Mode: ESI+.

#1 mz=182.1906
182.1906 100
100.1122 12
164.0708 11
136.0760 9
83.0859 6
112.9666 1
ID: Ion formula C12H24N+; adduct and structure open. Eluted at 143 s.

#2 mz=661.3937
215.1394 100 C10H19N2O3+
120.0809 84 C8H10N+
86.0967 19 C5H12N+
277.1191 17
318.1826 12 C17H24N3O3+
143.1182 11 C7H15N2O+
233.1660 10 C14H21N2O+
261.1609 8 C15H21N2O2+
171.1131 7 C8H15N2O2+
302.1722 7 C13H24N3O5+
273.1605 7 C16H21N2O2+
447.2174 7
118.0864 6 C5H12NO2+
157.0971 4 C7H13N2O2+
ID: C33H53N6O8+; most likely C33H52N6O8 as [M+H]+. No structure assigned. Likely class: Polypeptides. This scan alone may not settle the call. Eluted at 146 s.
Possible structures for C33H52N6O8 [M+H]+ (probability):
- CC(C)CC(NC(=O)C(N)Cc1ccccc1)C(=O)NC(C(=O)NC(CO)C(=O)N1CCCC1C(=O)NC(C(=O)O)C(C)C)C(C)C (in silico) 0.12
- not listed 0.88

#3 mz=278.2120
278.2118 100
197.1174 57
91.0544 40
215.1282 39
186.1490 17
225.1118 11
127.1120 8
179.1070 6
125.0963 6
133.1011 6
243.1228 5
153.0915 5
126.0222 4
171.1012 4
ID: C17H28NO2+; most likely C17H28NO2 as [M]+. No structure assigned. Eluted at 146 s.

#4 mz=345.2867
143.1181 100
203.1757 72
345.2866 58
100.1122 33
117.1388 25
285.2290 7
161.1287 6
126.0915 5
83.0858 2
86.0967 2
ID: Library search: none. Candidate ion formulas, none certain: C17H37N4O3+ 0.79. The first would be C17H36N4O3 as [M+H]+. Assuming C17H37N4O3+: fragment formulas: 285.2290 C14H29N4O2+, 203.1757 C10H23N2O2+, 161.1287 C7H17N2O2+, 143.1181 C7H15N2O+, 126.0915 C7H12NO+, 117.1388 C6H17N2+, 100.1122 C6H14N+. Eluted at 146 s.

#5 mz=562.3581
562.3583 100 C27H49N5NaO6+ precursor
449.2747 30 C21H38N4NaO5+
87.0443 13 C4H7O2+
463.2903 9 C22H40N4NaO5+ loss of C5H9NO
352.2223 9
347.1860 8 C20H27O5+
86.0967 8 C5H12N+
89.0600 6
155.0820 4 C7H11N2O2+
306.2134 4 C12H28N5O4+
253.1519 3
329.1753 3
156.0778 3
496.7184 3
ID: Best ion formula, uncertain: C27H49N5NaO6+. Eluted at 147 s.

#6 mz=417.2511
127.0867 100 C6H11N2O+
187.0869 54 C11H11N2O+
159.0919 53 C10H11N2+
286.1549 52 C16H20N3O2+
258.1605 45 C15H20N3O+
86.0965 38 C5H12N+
301.1550 25 C17H21N2O3+
132.0812 24 C9H10N+
272.1759 17 C16H22N3O+
318.1817 17 C17H24N3O3+ loss of C5H9NO
185.1650 16 C10H21N2O+
141.1023 15 C7H13N2O+
130.0653 12 C9H8N+
188.0705 12 C11H10NO2+
ID: Tentatively CC(C)CC(NC(=O)C(N)C(C)C)C(=O)NC(Cc1c[nH]c2ccccc12)C(=O)O or a related isomer (C22H32N4O4, [M+H]+). Likely class: Polypeptides. Eluted at 147 s.

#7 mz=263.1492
227.1280 100 C12H19O4+ loss of 2 H2O
125.0962 77 C8H13O+
189.1122 63 C9H17O4+ loss of C3H6O2
245.1385 61 C12H21O5+ loss of H2O
97.1013 60 C7H13+
171.1018 35 C9H15O3+ loss of C3H8O3
107.0856 16 C8H11+
83.0857 16 C6H11+
135.0805 7 C9H11O+
153.0912 7 C9H13O2+
79.0545 6 C6H7+
81.0701 6 C6H9+
91.0543 5 C7H7+
143.1068 5 C8H15O2+
ID: Probably MG 9:1;O2, C12H22O6, as [M+H]+. Eluted at 148 s.

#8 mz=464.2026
104.1071 100 C5H14NO+
405.1289 85 C15H27NaO9P+ loss of C3H9N
86.0966 20 C5H12N+
281.1361 18 C13H22NaO5+
464.2042 13 C18H36NNaO9P+ precursor
146.9819 13 C2H5NaO4P+
359.1269 7 C16H24O7P+
184.0735 3
125.0959 3
225.1101 3
341.1187 3
259.1536 3
120.0805 2
176.9924 2
ID: C18H36NNaO9P+; most likely C18H36NO9P as [M+Na]+. No structure assigned. Likely class: Glycerophospholipids. Another ion of the same compound would help confirm this. Eluted at 149 s.

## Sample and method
Source: Mus musculus
Instrument: Q Exactive
Sample metadata: material: feces
Data set: IHCair BSH mouse fecal QE
Accession: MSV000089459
